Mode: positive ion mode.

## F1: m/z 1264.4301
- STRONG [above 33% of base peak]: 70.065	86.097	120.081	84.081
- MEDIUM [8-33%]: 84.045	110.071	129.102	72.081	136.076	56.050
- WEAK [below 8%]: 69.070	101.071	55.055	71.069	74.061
Small ions: 136.076 C8H10NO+, 129.102 C6H13N2O+, 120.081 C8H10N+, 110.071 C5H8N3+, 86.097 C5H12N+, 84.081 C5H10N+, 84.045 C4H6NO+, 72.081 C4H10N+, 70.065 C4H8N+, 69.070 C5H9+, 56.050 C3H6N+. Often a marker: 120.081 (phenylalanine immonium), 110.071 (histidine immonium), 86.097 (leucine or isoleucine immonium); isomers are possible. No confident formula. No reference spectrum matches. Eluted at 4.6 min.

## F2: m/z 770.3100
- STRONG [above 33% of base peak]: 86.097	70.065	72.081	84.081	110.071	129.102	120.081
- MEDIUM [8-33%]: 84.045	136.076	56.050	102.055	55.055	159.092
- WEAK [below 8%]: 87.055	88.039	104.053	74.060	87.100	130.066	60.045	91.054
Small ions: 159.092 C10H11N2+, 136.076 C8H10NO+, 129.102 C6H13N2O+, 120.081 C8H10N+, 110.071 C5H8N3+, 102.055 C4H8NO2+, 86.097 C5H12N+, 84.081 C5H10N+, 84.045 C4H6NO+, 72.081 C4H10N+, 70.065 C4H8N+, 56.050 C3H6N+, 55.055 C4H7+. Often a marker: 136.076 (tyrosine immonium), 120.081 (phenylalanine immonium), 110.071 (histidine immonium); isomers are possible. No confident formula. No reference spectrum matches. Eluted at 4.7 min.

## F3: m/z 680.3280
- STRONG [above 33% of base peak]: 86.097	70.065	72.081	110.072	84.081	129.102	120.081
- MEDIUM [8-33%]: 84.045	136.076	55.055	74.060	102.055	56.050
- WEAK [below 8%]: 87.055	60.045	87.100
Small ions: 136.076 C8H10NO+, 129.102 C6H13N2O+, 120.081 C8H10N+, 110.072 C5H8N3+, 102.055 C4H8NO2+, 86.097 C5H12N+, 84.081 C5H10N+, 84.045 C4H6NO+, 74.060 C3H8NO+, 72.081 C4H10N+, 70.065 C4H8N+, 56.050 C3H6N+, 55.055 C4H7+. Often a marker: 120.081 (phenylalanine immonium), 110.072 (histidine immonium), 86.097 (leucine or isoleucine immonium); isomers are possible. No confident formula. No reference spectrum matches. Eluted at 4.4 min.

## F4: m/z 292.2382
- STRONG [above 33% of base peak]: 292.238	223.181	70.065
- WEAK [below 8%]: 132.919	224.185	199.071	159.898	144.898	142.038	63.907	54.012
Likely formula C17H29N3O ([M+H]+, ion C17H30N3O+). Eluted at 3.0 min.
Peak formulas, by exact mass: m/z 70.065 C4H8N+; m/z 223.181 C13H23N2O+ loss of C4H7N; m/z 292.238 C17H30N3O+ (precursor)
Ranked candidates for C17H29N3O [M+H]+: 0.09 CC(C)(C)C1CCC(c2nnc(CCNC3CC3)o2)CC1; 0.05 CCCCC1CCC(c2nnc(CCNC3CC3)o2)CC1; 0.86 none of these

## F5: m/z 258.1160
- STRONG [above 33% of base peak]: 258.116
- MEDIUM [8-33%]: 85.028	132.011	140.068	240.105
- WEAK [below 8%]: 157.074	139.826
Best ion formula, uncertain: C12H20NO3S+. Another ion of the same compound would help confirm this. Eluted at 2.2 min.
Peak formulas, by exact mass: m/z 85.028 C4H5O2+; m/z 132.011 C4H6NO2S+; m/z 240.105 C12H18NO2S+ loss of H2O; m/z 258.116 C12H20NO3S+ (precursor)

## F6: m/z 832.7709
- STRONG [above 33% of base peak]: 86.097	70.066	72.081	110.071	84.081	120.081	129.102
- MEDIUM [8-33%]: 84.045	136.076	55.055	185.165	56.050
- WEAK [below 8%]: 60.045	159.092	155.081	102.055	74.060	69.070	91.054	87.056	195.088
Small ions: 159.092 C10H11N2+, 136.076 C8H10NO+, 129.102 C6H13N2O+, 120.081 C8H10N+, 110.071 C5H8N3+, 86.097 C5H12N+, 84.081 C5H10N+, 84.045 C4H6NO+, 72.081 C4H10N+, 70.066 C4H8N+, 60.045 C2H6NO+, 56.050 C3H6N+, 55.055 C4H7+. Often a marker: 136.076 (tyrosine immonium), 120.081 (phenylalanine immonium), 110.071 (histidine immonium); isomers are possible. No confident formula. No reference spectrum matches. Eluted at 4.4 min.

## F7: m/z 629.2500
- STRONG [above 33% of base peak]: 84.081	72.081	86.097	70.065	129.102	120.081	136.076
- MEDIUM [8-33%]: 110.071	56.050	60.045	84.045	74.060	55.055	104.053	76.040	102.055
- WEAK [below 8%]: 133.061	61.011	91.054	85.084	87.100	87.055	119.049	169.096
Small ions: 136.076 C8H10NO+, 129.102 C6H13N2O+, 120.081 C8H10N+, 110.071 C5H8N3+, 102.055 C4H8NO2+, 86.097 C5H12N+, 84.081 C5H10N+, 84.045 C4H6NO+, 76.040 C2H6NO2+, 74.060 C3H8NO+, 72.081 C4H10N+, 70.065 C4H8N+, 60.045 C2H6NO+, 56.050 C3H6N+, 55.055 C4H7+. Often a marker: 136.076 (tyrosine immonium), 120.081 (phenylalanine immonium), 110.071 (histidine immonium); isomers are possible. No confident formula. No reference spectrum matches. Eluted at 4.3 min.

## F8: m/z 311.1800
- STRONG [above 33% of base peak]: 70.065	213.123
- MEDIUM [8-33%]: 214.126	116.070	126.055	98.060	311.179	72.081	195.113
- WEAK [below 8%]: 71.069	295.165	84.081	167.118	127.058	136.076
[M+H]+ of C15H23N3O4; a weak lead is Pro-Pro-Pro, O=C(O)C1CCCN1C(=O)C1CCCN1C(=O)C1CCCN1 or something close to it. What was isolated is the M+1 isotope of that ion. Eluted at 0.4 min.

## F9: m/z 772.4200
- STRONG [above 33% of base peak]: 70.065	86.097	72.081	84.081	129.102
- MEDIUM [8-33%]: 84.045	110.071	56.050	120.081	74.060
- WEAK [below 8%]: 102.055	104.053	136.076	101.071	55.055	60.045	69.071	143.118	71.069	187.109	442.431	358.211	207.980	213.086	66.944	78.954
Small ions: 136.076 C8H10NO+, 129.102 C6H13N2O+, 120.081 C8H10N+, 110.071 C5H8N3+, 102.055 C4H8NO2+, 101.071 C4H9N2O+, 86.097 C5H12N+, 84.081 C5H10N+, 84.045 C4H6NO+, 74.060 C3H8NO+, 72.081 C4H10N+, 70.065 C4H8N+, 60.045 C2H6NO+, 56.050 C3H6N+, 55.055 C4H7+. Often a marker: 110.071 (histidine immonium), 86.097 (leucine or isoleucine immonium), 84.081 (lysine or pipecolate immonium); isomers are possible. No confident formula. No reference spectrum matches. Eluted at 3.6 min.

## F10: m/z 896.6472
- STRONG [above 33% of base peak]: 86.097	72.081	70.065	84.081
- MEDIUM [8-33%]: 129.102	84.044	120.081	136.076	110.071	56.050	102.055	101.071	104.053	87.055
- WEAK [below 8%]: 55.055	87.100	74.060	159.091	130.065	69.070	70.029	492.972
Small ions: 136.076 C8H10NO+, 129.102 C6H13N2O+, 120.081 C8H10N+, 110.071 C5H8N3+, 102.055 C4H8NO2+, 101.071 C4H9N2O+, 87.055 C3H7N2O+, 86.097 C5H12N+, 84.081 C5H10N+, 84.044 C4H6NO+, 72.081 C4H10N+, 70.065 C4H8N+, 56.050 C3H6N+, 55.055 C4H7+. Often a marker: 136.076 (tyrosine immonium), 120.081 (phenylalanine immonium), 110.071 (histidine immonium); isomers are possible. No confident formula. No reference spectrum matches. Eluted at 5.2 min.

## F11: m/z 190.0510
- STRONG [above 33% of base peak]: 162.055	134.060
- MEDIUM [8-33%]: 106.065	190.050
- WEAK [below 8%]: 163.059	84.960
Losses from the precursor: CO to 162.055. No confident formula. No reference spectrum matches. Eluted at 0.6 min.

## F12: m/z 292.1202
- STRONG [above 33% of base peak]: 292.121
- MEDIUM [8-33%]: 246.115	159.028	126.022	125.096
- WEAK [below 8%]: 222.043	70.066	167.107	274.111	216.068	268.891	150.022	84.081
Losses from the precursor: H2O to 274.111, CH2O2 to 246.115. Small ions: 167.107 C10H15O2+, 125.096 C8H13O+, 84.081 C5H10N+, 70.066 C4H8N+. Often a marker: 70.066 (proline immonium); isomers are possible. No confident formula. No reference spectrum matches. Eluted at 0.5 min.

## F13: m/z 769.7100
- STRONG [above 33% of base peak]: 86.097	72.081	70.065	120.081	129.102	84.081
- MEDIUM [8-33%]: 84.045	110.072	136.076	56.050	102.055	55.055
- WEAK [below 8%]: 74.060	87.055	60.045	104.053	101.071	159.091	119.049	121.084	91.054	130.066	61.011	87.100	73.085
Small ions: 136.076 C8H10NO+, 129.102 C6H13N2O+, 120.081 C8H10N+, 110.072 C5H8N3+, 102.055 C4H8NO2+, 87.055 C3H7N2O+, 86.097 C5H12N+, 84.081 C5H10N+, 84.045 C4H6NO+, 74.060 C3H8NO+, 72.081 C4H10N+, 70.065 C4H8N+, 60.045 C2H6NO+, 56.050 C3H6N+, 55.055 C4H7+. Often a marker: 136.076 (tyrosine immonium), 120.081 (phenylalanine immonium), 110.072 (histidine immonium); isomers are possible. No confident formula. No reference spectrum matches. Eluted at 5.0 min.

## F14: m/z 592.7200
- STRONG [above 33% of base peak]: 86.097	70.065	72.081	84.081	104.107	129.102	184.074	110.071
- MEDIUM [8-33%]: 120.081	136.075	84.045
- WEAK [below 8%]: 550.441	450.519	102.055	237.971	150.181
Small ions: 129.102 C6H13N2O+, 120.081 C8H10N+, 110.071 C5H8N3+, 104.107 C5H14NO+, 102.055 C4H8NO2+, 86.097 C5H12N+, 84.081 C5H10N+, 84.045 C4H6NO+, 72.081 C4H10N+, 70.065 C4H8N+. Often a marker: 120.081 (phenylalanine immonium), 110.071 (histidine immonium), 104.107 (choline); isomers are possible. No confident formula. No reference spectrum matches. Eluted at 3.9 min.

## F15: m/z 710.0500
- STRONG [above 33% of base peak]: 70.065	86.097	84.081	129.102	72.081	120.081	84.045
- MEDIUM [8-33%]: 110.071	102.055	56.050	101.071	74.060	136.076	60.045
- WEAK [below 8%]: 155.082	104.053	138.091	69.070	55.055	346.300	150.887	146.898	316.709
Small ions: 155.082 C7H11N2O2+, 136.076 C8H10NO+, 129.102 C6H13N2O+, 120.081 C8H10N+, 110.071 C5H8N3+, 102.055 C4H8NO2+, 101.071 C4H9N2O+, 86.097 C5H12N+, 84.081 C5H10N+, 84.045 C4H6NO+, 74.060 C3H8NO+, 72.081 C4H10N+, 70.065 C4H8N+, 60.045 C2H6NO+, 56.050 C3H6N+. Often a marker: 120.081 (phenylalanine immonium), 110.071 (histidine immonium), 86.097 (leucine or isoleucine immonium); isomers are possible. No confident formula. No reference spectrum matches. Eluted at 3.8 min.

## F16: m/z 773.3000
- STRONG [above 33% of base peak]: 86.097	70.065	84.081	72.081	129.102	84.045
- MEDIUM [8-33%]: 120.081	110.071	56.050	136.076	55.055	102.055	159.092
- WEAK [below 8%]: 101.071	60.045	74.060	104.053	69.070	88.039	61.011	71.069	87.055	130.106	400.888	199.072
Small ions: 159.092 C10H11N2+, 136.076 C8H10NO+, 129.102 C6H13N2O+, 120.081 C8H10N+, 110.071 C5H8N3+, 102.055 C4H8NO2+, 101.071 C4H9N2O+, 86.097 C5H12N+, 84.081 C5H10N+, 84.045 C4H6NO+, 74.060 C3H8NO+, 72.081 C4H10N+, 70.065 C4H8N+, 60.045 C2H6NO+, 56.050 C3H6N+, 55.055 C4H7+. Often a marker: 120.081 (phenylalanine immonium), 110.071 (histidine immonium), 86.097 (leucine or isoleucine immonium); isomers are possible. No confident formula. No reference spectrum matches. Eluted at 5.4 min.

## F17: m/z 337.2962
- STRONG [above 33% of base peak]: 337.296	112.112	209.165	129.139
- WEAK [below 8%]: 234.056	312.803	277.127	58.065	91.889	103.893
Best ion formula, uncertain: C19H37N4O+. Eluted at 2.0 min.
Peak formulas, by exact mass: m/z 58.065 C3H8N+; m/z 112.112 C7H14N+; m/z 129.139 C7H17N2+; m/z 209.165 C12H21N2O+; m/z 337.296 C19H37N4O+ (precursor)

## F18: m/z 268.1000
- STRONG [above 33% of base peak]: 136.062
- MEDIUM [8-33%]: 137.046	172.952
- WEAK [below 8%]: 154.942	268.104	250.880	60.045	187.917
No confident formula. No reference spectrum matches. Eluted at 0.4 min.

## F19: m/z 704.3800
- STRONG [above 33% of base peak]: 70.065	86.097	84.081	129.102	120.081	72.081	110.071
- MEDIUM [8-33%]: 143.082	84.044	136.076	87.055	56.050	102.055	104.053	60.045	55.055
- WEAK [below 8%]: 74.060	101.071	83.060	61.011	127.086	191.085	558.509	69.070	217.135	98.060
Small ions: 143.082 C6H11N2O2+, 136.076 C8H10NO+, 129.102 C6H13N2O+, 120.081 C8H10N+, 110.071 C5H8N3+, 102.055 C4H8NO2+, 101.071 C4H9N2O+, 87.055 C3H7N2O+, 86.097 C5H12N+, 84.081 C5H10N+, 84.044 C4H6NO+, 74.060 C3H8NO+, 72.081 C4H10N+, 70.065 C4H8N+, 60.045 C2H6NO+, 56.050 C3H6N+, 55.055 C4H7+. Often a marker: 136.076 (tyrosine immonium), 120.081 (phenylalanine immonium), 110.071 (histidine immonium); isomers are possible. No confident formula. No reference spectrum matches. Eluted at 4.2 min.

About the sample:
Organism or sample type: Mus musculus
Acquired on: Q Exactive
Preparation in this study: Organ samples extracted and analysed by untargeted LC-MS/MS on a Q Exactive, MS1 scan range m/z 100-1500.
Run details: material: lung; sex: female
Project: ABX 3D Mouse Plates 22-28
Repository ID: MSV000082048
